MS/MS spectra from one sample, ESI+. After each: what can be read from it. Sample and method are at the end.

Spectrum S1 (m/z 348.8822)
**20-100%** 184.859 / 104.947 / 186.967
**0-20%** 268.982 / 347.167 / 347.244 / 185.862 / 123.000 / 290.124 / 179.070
Reads as inorganic or metal-containing ion. Estimated probability 0.80. Observed at 7.1 min.

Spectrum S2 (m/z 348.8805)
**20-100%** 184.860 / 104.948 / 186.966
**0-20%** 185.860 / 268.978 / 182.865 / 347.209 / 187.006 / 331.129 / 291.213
Reads as inorganic or metal-containing ion. Estimated probability 0.80. Observed at 7.2 min.

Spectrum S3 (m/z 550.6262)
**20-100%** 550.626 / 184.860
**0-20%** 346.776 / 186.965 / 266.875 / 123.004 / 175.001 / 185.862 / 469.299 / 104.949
Reads as inorganic or metal-containing ion. A better scan would help confirm this. Estimated probability 0.78. Observed at 7.2 min.

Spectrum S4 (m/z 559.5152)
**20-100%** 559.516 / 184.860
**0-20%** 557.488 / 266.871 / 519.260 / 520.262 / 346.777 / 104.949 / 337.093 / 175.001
Reads as inorganic or metal-containing ion. Estimated probability 0.80. Observed at 7.2 min.

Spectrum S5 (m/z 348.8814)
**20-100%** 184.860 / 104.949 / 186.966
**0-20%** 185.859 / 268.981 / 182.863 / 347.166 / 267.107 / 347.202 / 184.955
Reads as inorganic or metal-containing ion. Estimated probability 0.80. Observed at 7.2 min.

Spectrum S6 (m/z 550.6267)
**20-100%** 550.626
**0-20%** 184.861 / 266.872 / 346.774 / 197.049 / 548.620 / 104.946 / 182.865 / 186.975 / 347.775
Reads as inorganic or metal-containing ion. Estimated probability 0.80. Observed at 7.2 min.

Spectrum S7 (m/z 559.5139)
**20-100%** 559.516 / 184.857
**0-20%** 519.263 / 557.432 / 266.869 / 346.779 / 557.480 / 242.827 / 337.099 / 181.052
Reads as inorganic or metal-containing ion. Estimated probability 0.80. Observed at 7.3 min.

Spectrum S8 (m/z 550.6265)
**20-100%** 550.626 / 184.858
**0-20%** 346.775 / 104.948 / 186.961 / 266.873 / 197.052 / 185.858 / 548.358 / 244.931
Reads as inorganic or metal-containing ion. Estimated probability 0.80. Observed at 7.3 min.

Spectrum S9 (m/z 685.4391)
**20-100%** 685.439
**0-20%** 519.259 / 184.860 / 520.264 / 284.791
Ion formula probably C42H63NaO4P+. Another ion of the same compound would help confirm this. Observed at 7.3 min.

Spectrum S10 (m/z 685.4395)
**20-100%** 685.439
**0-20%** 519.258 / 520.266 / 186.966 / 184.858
Ion formula probably C42H63NaO4P+. Another ion of the same compound would help confirm this. Observed at 7.4 min.

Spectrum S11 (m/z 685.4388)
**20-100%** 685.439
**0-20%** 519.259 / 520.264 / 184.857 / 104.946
Ion formula probably C42H63NaO4P+. Another ion of the same compound would help confirm this. Observed at 7.4 min.

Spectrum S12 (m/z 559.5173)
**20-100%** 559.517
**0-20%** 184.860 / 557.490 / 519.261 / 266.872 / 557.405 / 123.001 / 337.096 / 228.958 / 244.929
Reads as inorganic or metal-containing ion. A better scan would help confirm this. Estimated probability 0.73. Observed at 7.5 min.

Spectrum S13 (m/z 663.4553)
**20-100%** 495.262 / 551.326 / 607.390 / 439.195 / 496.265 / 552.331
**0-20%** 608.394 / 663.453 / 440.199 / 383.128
Ion formula C42H64O4P+; adduct and structure open. A better scan would help confirm this. Observed at 8.4 min.

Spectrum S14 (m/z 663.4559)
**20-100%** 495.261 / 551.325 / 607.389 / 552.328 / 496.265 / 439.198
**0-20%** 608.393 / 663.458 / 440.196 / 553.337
Ion formula C42H64O4P+; adduct and structure open. A better scan would help confirm this. Some main peaks are unassigned, so the spectrum may be mixed. Observed at 8.4 min.

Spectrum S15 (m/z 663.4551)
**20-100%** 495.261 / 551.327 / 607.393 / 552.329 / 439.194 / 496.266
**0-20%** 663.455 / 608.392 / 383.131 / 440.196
Ion formula C42H64O4P+; adduct and structure open. A better scan would help confirm this. Observed at 8.4 min.

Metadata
Source: Bifidobacterium longum subsp. infantis
Instrument: impact HD
Preparation in this study: Cultures in diluted BHI, anaerobic, 48 h; extracted with 50% methanol-water; UltiMate 3000 UPLC, Kinetex C18 column (50x2.1 mm, 1.7 um), Maxis Impact Q-TOF, ESI positive mode.
Run details: treatment: no supplement (control); time: 48 h; setting: anaerobic; medium: diluted BHI; extract: 50% methanol-water; strain: ATCC 15697
Title: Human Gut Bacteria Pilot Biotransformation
